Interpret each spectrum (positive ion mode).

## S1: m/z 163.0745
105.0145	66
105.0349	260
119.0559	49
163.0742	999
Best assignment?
Best ion formula, uncertain: C10H11O2+. This scan alone may not settle the call. It comes off at 276 s.

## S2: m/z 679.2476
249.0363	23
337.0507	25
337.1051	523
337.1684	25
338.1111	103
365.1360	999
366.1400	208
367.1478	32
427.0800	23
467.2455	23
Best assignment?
Best ion formula, uncertain: C35H35N8O5S+. This scan alone may not settle the call. It comes off at 219 s.
Candidates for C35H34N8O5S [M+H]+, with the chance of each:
- [C-]#[N+]C(=Cc1cc2c(s1)-c1ccc(N(C)CCOC(=O)NCc3ccc(COc4nc(N)nc5nc[nH]c45)cc3)cc1C2(C)C)C(=O)OC (0.17)
- COC(=O)C(C#N)=Cc1cc2c(s1)-c1ccc(N(C)CCOC(=O)NCc3ccc(COc4nc(N)nc5nc[nH]c45)cc3)cc1C2(C)C (0.10)
- not listed (0.73)

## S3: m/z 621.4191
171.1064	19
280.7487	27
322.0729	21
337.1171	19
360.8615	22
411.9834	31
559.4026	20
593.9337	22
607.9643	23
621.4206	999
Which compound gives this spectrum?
The ion is C30H62NaO11+. Another ion of the same compound would help confirm this. It comes off at 294 s.

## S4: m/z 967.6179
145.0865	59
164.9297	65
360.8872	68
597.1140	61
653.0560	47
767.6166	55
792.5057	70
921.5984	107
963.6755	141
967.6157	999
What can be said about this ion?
Fragments with one fitting formula: 145.0865 C7H13O3+. No confident formula. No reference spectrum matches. It comes off at 435 s.

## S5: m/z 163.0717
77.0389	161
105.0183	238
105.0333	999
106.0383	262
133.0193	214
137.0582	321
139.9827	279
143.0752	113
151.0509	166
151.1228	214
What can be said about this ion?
Fragments with one fitting formula: 105.0183 C3H5O4+. No confident formula. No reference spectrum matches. It comes off at 211 s.

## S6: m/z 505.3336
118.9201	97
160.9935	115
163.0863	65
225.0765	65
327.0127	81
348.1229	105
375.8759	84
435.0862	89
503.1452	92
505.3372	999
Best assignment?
Best ion formula, uncertain: C24H50NaO9+. Another ion of the same compound would help confirm this. It comes off at 254 s.

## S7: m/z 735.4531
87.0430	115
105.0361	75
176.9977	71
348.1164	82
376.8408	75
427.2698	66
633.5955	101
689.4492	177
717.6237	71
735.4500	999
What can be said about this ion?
Precursor loses CH2O2 to 689.4492. Fragments with one fitting formula: 87.0430 C4H7O2+. No confident formula. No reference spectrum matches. It comes off at 384 s.

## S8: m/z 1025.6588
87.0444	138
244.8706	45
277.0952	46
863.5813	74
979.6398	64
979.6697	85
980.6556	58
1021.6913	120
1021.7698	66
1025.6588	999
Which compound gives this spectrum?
Fragments with one fitting formula: 87.0444 C4H7O2+. No confident formula. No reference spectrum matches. It comes off at 447 s.

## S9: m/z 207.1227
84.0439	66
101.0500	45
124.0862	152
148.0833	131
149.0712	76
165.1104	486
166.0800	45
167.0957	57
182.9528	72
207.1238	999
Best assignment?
Best ion formula, uncertain: C10H15N4O+. This scan alone may not settle the call. It comes off at 444 s.

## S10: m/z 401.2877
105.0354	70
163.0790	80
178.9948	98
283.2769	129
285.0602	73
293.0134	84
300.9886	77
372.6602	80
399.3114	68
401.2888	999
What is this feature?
Best ion formula, uncertain: C20H42NaO6+. Another ion of the same compound would help confirm this. It comes off at 334 s.

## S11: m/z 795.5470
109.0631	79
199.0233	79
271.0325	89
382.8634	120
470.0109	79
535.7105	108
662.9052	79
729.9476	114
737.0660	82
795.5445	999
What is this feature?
Best ion formula, uncertain: C39H80NaO14+. Another ion of the same compound would help confirm this. It comes off at 344 s.

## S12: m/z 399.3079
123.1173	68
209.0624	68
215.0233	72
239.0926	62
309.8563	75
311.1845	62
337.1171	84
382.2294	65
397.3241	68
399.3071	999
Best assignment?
The ion is C21H44NaO5+. Another ion of the same compound would help confirm this. It comes off at 398 s.

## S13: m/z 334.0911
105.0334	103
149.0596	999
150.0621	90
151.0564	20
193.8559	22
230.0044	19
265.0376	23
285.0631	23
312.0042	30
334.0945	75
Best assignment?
Ranked ion formulas (unconfirmed): C16H16NO7+ (46% of fragment height). The first would be C16H15NO7 as [M+H]+. Under C16H16NO7+: main product ions: 149.0596 C9H9O2+, 105.0334 C7H5O+. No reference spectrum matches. It comes off at 239 s.

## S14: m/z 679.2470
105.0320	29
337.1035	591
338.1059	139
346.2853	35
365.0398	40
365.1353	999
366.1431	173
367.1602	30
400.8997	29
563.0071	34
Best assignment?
Best ion formula, uncertain: C35H35N8O5S+. This scan alone may not settle the call. It comes off at 282 s.
Candidates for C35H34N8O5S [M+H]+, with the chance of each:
- [C-]#[N+]C(=Cc1cc2c(s1)-c1ccc(N(C)CCOC(=O)NCc3ccc(COc4nc(N)nc5nc[nH]c45)cc3)cc1C2(C)C)C(=O)OC (0.16)
- COC(=O)C(C#N)=Cc1cc2c(s1)-c1ccc(N(C)CCOC(=O)NCc3ccc(COc4nc(N)nc5nc[nH]c45)cc3)cc1C2(C)C (0.08)
- not listed (0.76)

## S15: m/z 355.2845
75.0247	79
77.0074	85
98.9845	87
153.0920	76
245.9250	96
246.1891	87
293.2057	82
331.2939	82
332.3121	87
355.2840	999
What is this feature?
Best ion formula, uncertain: C21H39O4+. This scan alone may not settle the call. It comes off at 397 s.

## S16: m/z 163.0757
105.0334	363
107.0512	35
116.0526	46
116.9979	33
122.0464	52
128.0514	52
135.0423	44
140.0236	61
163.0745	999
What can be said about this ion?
Ion C10H11O2+, likely [M+H]+ of C10H10O2; structure open. It comes off at 224 s.
Peak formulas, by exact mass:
- 105.0334 C7H5O+ (loss of C3H6O)
- 163.0745 C10H11O2+ precursor
Candidates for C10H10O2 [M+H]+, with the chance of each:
- 2,3-dihydro-1,6-benzodioxocine, C1=COc2ccccc2OCC1 (0.22)
- Benzoylacetone, CC(=O)CC(=O)c1ccccc1 (0.12)
- Allyl benzoate, C=CCOC(=O)c1ccccc1 (0.11)
- not listed (0.55)

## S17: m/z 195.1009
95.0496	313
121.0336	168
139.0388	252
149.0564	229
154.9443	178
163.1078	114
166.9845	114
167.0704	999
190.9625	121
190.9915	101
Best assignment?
Ion C11H15O3+, likely [M+H]+ of C11H14O3; structure open. It comes off at 302 s.
Peak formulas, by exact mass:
- 95.0496 C6H7O+ (loss of C5H8O2)
- 139.0388 C7H7O3+ (loss of C4H8)
- 167.0704 C9H11O3+ (loss of C2H4)
Candidates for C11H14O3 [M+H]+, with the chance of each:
- Ethyl 4-ethoxybenzoate, CCOC(=O)c1ccc(OCC)cc1 (0.13)
- not listed (0.87)

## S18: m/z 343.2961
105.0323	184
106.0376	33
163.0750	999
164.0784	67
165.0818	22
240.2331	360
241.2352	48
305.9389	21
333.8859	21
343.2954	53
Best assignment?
Best ion formula, uncertain: C19H39N2O3+. This scan alone may not settle the call. It comes off at 270 s.
Peak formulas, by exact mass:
- 163.0750 C10H11O2+ (loss of C9H28N2O)
- 240.2331 C15H30NO+ (loss of C4H9NO2)
- 343.2954 C19H39N2O3+ precursor

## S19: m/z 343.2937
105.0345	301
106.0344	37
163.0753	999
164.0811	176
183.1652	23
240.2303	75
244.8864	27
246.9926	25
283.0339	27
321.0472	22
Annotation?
The ion is C19H39N2O3+. This scan alone may not settle the call. It comes off at 271 s.
Peak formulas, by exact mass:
- 163.0753 C10H11O2+ (loss of C9H28N2O)

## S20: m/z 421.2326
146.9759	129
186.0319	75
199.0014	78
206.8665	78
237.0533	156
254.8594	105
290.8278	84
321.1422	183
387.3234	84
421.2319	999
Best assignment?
[M+Na]+ of C18H39O7P; a weak lead is Tri(butoxyethyl)phosphate, CCCCOCCOP(=O)(OCCOCCCC)OCCOCCCC or something close to it. It comes off at 361 s.

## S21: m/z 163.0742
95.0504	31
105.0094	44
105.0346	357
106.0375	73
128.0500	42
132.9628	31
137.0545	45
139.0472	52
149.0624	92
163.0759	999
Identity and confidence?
Best ion formula, uncertain: C10H11O2+. This scan alone may not settle the call. It comes off at 220 s.

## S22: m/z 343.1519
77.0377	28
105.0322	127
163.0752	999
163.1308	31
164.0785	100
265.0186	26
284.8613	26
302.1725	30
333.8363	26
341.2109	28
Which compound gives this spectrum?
[M+H]+ of C20H22O5; a weak lead is Di(propylene glycol) dibenzoate, CC(COCC(C)OC(=O)c1ccccc1)OC(=O)c1ccccc1 or something close to it. This scan alone may not settle the call. It comes off at 254 s.
Peak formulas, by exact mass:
- 163.0752 C10H11O2+ (loss of C10H12O3)
Candidates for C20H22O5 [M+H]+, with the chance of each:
- Di(propylene glycol) dibenzoate, CC(COCC(C)OC(=O)c1ccccc1)OC(=O)c1ccccc1 (0.32)
- 3-(3-benzoyloxypropoxy)propyl benzoate, O=C(OCCCOCCCOC(=O)c1ccccc1)c1ccccc1 (0.03)
- not listed (0.65)

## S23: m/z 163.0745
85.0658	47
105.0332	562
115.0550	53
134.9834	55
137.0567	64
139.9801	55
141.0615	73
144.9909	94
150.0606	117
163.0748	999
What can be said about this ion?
Best ion formula, uncertain: C10H11O2+. This scan alone may not settle the call. It comes off at 226 s.
Peak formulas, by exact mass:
- 105.0332 C7H5O+ (loss of C3H6O)
- 115.0550 C9H7+ (loss of CH4O2)
- 163.0748 C10H11O2+ precursor
Candidates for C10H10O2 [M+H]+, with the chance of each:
- Allyl benzoate, C=CCOC(=O)c1ccccc1 (0.39)
- Benzoylacetone, CC(=O)CC(=O)c1ccccc1 (0.14)
- not listed (0.47)

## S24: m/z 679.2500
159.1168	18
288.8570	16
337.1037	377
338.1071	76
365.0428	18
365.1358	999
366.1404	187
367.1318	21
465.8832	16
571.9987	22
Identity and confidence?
Ranked ion formulas (unconfirmed): C35H39N2O12+ (66% of fragment height). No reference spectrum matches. It comes off at 218 s.

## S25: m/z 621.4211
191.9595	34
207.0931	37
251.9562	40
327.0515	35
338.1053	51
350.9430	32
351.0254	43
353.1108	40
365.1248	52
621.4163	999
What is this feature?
Best ion formula, uncertain: C30H62NaO11+. Another ion of the same compound would help confirm this. It comes off at 292 s.

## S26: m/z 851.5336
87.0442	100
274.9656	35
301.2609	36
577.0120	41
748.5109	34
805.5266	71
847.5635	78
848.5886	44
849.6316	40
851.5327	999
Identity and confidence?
Precursor loses CH2O2 to 805.5266. Fragments with one fitting formula: 87.0442 C4H7O2+. No confident formula. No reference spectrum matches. It comes off at 412 s.

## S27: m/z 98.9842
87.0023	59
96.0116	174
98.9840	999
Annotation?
Best ion formula, uncertain: H4O4P+. May be an in-source fragment. It comes off at 344 s.

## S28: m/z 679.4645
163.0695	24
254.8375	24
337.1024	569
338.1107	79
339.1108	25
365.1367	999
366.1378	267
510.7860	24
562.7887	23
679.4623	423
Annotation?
Best ion formula, uncertain: C33H68NaO12+. Another ion of the same compound would help confirm this. It comes off at 312 s.

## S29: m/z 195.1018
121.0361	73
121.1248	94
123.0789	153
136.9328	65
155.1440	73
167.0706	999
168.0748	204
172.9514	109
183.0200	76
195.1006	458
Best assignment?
Ion C11H15O3+, likely [M+H]+ of C11H14O3; structure open. It comes off at 303 s.
Peak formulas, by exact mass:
- 167.0706 C9H11O3+ (loss of C2H4)
- 195.1006 C11H15O3+ precursor
Candidates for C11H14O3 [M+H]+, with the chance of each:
- Butyl paraben, CCCCOC(=O)c1ccc(O)cc1 (0.23)
- Ethyl 4-ethoxybenzoate, CCOC(=O)c1ccc(OCC)cc1 (0.07)
- 6-methoxy-8-methyl-3,4-dihydro-2H-chromen-7-ol, COc1cc2c(c(C)c1O)OCCC2 (0.03)
- not listed (0.67)

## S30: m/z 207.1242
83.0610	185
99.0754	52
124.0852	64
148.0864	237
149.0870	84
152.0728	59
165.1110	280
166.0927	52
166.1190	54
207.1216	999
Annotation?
Fragments with one fitting formula: 148.0864 C8H10N3+, 83.0610 C4H7N2+. No confident formula. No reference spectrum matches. It comes off at 426 s.

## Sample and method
Instrument: maXis
Sample metadata: run type: blank
Study: Danone fermentation study
